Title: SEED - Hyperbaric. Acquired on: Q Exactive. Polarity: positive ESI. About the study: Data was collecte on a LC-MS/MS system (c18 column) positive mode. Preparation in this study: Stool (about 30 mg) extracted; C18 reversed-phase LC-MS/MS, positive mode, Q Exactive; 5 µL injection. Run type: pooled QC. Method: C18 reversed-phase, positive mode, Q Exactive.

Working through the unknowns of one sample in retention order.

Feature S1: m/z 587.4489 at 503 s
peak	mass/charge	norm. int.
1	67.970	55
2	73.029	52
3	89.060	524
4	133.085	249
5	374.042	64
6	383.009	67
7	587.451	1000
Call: Tentatively CCCCCCCCCCCCCCCCCOCCOCCOCCOCCOCCOCCOCCO or a related isomer (C31H64O8, [M+Na]+). Likely class: Organooxygen compounds. This ion alone may not settle the call.
Peak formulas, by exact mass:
- 587.451 C31H64NaO8+ precursor
- 73.029 C3H5O2+

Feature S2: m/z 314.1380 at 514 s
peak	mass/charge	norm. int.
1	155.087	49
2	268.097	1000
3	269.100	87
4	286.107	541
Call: [M+H]+ of C18H19NO4; probably Coumarin 314, CCOC(=O)c1cc2cc3c4c(c2oc1=O)CCCN4CCC3 or a near isomer. Likely class: Coumarins and derivatives.
Peak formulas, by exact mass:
- 286.107 C16H16NO4+ loss of C2H4
- 268.097 C16H14NO3+ loss of C2H6O
Ranked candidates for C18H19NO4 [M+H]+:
- 0.47 Coumarin 314, CCOC(=O)c1cc2cc3c4c(c2oc1=O)CCCN4CCC3
- 0.53 other

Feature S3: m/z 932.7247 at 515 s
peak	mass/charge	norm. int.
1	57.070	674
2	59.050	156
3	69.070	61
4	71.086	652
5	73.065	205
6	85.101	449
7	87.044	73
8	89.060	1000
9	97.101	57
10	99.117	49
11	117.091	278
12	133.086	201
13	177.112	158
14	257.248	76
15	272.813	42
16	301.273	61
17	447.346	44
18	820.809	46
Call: C48H102NO15+; most likely C48H98O15 as [M+NH4]+. No structure assigned. Likely class: Organooxygen compounds.
Peak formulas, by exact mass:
- 447.346 C28H47O4+
- 301.273 C18H37O3+
- 257.248 C16H33O2+
- 177.112 C8H17O4+
- 133.086 C6H13O3+
- 117.091 C6H13O2+
- 99.117 C7H15+
- 97.101 C7H13+
- 89.060 C4H9O2+
- 87.044 C4H7O2+
- 85.101 C6H13+
- 73.065 C4H9O+
- 71.086 C5H11+
- 69.070 C5H9+
- 59.050 C3H7O+
- 57.070 C4H9+
Ranked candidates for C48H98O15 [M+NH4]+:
- 0.13 CCCCCCCCCCCCCCOCC(C)OCC(C)OCC(C)OCC(C)OCC(C)OCC(C)OCCOCCOCCOCCOCCOCCOCCOCCO (in silico)
- 0.87 other

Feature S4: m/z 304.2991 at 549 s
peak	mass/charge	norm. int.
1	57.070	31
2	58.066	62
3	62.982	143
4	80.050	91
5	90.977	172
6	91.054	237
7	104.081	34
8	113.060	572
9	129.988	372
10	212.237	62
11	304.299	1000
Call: Best ion formula, uncertain: C21H38N+. This scan alone may not settle the call. Much of the strong signal is not assigned to this ion.

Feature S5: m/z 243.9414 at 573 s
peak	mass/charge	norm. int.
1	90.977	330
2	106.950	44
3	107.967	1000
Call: Reads as salt cluster ion (C2NO5F3Na3+).

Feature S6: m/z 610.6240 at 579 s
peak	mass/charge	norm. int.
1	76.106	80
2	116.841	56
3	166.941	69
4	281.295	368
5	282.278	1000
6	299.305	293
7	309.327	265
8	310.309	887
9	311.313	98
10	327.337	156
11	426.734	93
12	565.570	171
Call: Tentative formulas, best first: C38H80N3O2+ (69% of fragment height). Top candidate: [M+H]+ of C38H79N3O2. Under C38H80N3O2+: peaks explained: 327.337 C20H43N2O+, 310.309 C20H40NO+, 309.327 C20H41N2+, 299.305 C18H39N2O+, 282.278 C18H36NO+, 281.295 C18H37N2+.

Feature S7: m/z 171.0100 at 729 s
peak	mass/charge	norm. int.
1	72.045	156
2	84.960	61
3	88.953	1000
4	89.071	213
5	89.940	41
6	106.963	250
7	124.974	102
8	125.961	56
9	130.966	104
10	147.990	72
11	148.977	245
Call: Reads as inorganic or metal-containing ion.

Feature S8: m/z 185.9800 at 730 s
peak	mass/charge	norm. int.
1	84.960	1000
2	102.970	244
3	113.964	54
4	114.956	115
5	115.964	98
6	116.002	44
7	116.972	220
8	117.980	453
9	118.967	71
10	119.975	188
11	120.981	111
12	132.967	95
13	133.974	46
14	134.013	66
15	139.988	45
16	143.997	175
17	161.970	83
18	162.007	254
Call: Reads as inorganic or metal-containing ion.
